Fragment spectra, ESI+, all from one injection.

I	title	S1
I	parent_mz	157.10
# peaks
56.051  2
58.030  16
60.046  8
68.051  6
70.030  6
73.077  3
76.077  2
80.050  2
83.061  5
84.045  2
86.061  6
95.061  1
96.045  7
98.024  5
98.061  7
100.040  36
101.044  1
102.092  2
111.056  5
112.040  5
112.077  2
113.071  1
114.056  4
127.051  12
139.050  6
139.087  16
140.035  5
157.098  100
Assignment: Low-mass fragments fit 114.056 C5H8NO2+, 102.092 C5H12NO+, 100.040 C4H6NO2+, 96.045 C5H6NO+, 83.061 C4H7N2+, 80.050 C5H6N+, 73.077 C3H9N2+. Formula: undetermined. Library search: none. RT = 5.6 min

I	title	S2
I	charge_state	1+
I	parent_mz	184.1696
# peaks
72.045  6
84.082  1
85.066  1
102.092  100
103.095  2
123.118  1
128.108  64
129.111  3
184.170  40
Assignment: Low-mass fragments fit 128.108 C7H14NO+, 102.092 C5H12NO+. Formula: undetermined. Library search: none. RT = 5.6 min

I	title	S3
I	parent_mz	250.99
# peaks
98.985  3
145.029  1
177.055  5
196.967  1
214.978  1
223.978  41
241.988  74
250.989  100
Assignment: Reads as inorganic or metal-containing ion. Estimated probability 0.80. RT = 5.7 min

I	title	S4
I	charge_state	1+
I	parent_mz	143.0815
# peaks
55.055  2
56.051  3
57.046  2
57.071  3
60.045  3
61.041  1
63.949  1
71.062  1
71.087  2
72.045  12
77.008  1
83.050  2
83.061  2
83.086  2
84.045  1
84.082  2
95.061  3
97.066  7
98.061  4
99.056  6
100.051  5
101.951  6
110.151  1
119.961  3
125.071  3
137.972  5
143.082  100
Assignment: The ion at 72.045 would be the monomer if this is a proton-bound dimer. Low-mass fragments fit 125.071 C6H9N2O+, 99.056 C4H7N2O+, 97.066 C6H9O+, 95.061 C5H7N2+, 84.045 C4H6NO+, 83.061 C4H7N2+, 83.050 C5H7O+, 72.045 C3H6NO+. Formula: undetermined. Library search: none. RT = 5.7 min

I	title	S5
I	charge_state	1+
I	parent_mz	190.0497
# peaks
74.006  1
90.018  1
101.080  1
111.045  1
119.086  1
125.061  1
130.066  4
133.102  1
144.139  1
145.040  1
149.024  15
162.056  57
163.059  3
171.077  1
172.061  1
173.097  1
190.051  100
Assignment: Low-mass fragments fit 130.066 C9H8N+. Formula: undetermined. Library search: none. RT = 5.7 min

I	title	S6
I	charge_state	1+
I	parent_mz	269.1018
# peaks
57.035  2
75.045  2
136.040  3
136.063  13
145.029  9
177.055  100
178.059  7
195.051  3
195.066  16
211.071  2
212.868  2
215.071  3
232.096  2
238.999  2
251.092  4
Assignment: Low-mass fragments fit 136.063 C5H6N5+. Formula: undetermined. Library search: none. RT = 5.7 min

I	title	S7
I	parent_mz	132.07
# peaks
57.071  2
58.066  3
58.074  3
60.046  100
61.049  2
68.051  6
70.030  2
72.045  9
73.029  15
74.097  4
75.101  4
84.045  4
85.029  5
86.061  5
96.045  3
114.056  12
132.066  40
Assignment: Formula: undetermined. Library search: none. RT = 5.7 min

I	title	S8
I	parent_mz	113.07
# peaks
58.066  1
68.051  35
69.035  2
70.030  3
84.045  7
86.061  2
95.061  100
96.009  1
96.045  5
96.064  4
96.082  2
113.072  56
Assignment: Low-mass fragments fit 96.045 C5H6NO+, 95.061 C5H7N2+, 84.045 C4H6NO+. Formula: undetermined. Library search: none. RT = 5.7 min

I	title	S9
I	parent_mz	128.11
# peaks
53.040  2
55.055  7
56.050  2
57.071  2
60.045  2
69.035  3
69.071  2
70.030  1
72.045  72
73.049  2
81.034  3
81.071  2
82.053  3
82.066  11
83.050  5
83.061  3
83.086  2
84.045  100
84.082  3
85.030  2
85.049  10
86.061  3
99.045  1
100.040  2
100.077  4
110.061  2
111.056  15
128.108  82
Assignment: Low-mass fragments fit 82.066 C5H8N+. Formula: undetermined. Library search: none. RT = 5.8 min

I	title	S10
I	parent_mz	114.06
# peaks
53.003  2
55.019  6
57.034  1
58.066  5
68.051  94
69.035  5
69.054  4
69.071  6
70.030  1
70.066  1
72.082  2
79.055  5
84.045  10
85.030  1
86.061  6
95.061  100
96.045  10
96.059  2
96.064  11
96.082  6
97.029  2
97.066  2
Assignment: Formula: undetermined. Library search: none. RT = 5.8 min

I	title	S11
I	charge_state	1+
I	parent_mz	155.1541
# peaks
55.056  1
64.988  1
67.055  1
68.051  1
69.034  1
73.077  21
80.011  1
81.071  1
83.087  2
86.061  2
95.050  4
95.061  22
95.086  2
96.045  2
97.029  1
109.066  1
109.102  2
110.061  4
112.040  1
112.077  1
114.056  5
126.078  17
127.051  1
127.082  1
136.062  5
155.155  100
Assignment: Low-mass fragments fit 109.102 C8H13+, 95.086 C7H11+, 83.087 C6H11+, 81.071 C6H9+. Formula: undetermined. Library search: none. RT = 5.8 min

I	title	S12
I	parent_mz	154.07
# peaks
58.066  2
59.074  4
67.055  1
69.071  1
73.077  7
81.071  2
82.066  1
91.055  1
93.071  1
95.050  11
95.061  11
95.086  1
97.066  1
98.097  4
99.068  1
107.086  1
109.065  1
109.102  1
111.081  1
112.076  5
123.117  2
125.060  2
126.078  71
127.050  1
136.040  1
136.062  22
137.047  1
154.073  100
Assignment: Formula: undetermined. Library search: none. RT = 5.8 min

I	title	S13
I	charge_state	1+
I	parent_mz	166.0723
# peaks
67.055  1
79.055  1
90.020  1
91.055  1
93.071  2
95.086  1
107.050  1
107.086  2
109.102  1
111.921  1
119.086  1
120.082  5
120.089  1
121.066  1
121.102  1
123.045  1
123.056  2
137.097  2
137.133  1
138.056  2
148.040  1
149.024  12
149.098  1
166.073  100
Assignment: Low-mass fragments fit 123.056 C6H7N2O+. Formula: undetermined. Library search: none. RT = 5.8 min

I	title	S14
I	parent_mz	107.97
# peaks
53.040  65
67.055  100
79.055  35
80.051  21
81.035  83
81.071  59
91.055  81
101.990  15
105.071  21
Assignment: Formula: undetermined. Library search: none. RT = 5.8 min

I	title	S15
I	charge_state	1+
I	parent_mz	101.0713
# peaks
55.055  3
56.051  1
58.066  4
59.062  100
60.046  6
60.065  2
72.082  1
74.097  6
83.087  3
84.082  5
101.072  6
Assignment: Formula: undetermined. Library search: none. RT = 5.8 min

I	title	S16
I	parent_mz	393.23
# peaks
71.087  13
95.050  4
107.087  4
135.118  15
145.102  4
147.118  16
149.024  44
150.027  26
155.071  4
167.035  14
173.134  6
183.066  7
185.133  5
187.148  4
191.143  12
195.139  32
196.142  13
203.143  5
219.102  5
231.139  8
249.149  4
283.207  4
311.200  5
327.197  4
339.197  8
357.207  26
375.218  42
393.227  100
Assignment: Low-mass fragments fit 173.134 C13H17+, 155.071 C8H11O3+, 147.118 C11H15+, 145.102 C11H13+, 135.118 C10H15+, 107.087 C8H11+, 95.050 C6H7O+. Formula: undetermined. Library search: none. RT = 5.8 min

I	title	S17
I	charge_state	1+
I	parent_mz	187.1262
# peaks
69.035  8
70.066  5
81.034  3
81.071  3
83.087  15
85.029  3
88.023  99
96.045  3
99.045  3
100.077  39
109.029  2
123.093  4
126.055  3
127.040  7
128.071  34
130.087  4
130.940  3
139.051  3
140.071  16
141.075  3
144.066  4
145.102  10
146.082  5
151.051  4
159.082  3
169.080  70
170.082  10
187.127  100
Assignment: Low-mass fragments fit 83.087 C6H11+. Formula: undetermined. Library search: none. RT = 5.9 min

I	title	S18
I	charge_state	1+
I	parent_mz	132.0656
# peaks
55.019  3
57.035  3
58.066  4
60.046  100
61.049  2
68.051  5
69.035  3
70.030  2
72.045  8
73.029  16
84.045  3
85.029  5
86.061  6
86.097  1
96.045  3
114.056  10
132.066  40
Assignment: Low-mass fragments fit 114.056 C5H8NO2+, 86.061 C4H8NO+, 85.029 C4H5O2+. Formula: undetermined. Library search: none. RT = 5.9 min

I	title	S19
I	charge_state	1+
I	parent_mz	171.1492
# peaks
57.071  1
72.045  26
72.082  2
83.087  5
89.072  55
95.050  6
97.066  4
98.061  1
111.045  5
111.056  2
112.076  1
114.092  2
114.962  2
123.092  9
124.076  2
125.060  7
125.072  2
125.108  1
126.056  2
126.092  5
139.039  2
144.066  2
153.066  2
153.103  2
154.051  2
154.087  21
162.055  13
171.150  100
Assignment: Low-mass fragments fit 126.092 C7H12NO+, 97.066 C6H9O+, 89.072 C3H9N2O+, 83.087 C6H11+. Formula: undetermined. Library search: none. RT = 5.9 min

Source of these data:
Organism: Burkholderia_sp
Mass spectrometer: Q Exactive
Preparation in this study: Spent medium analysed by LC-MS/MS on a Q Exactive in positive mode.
Run details: treatment: bacterial isolate incubation in plant exudates; method: Q Exactive, positive mode, LC-MS/MS; strain: URHA0054; material: spent medium
Dataset: Avena isolates exudates uptake
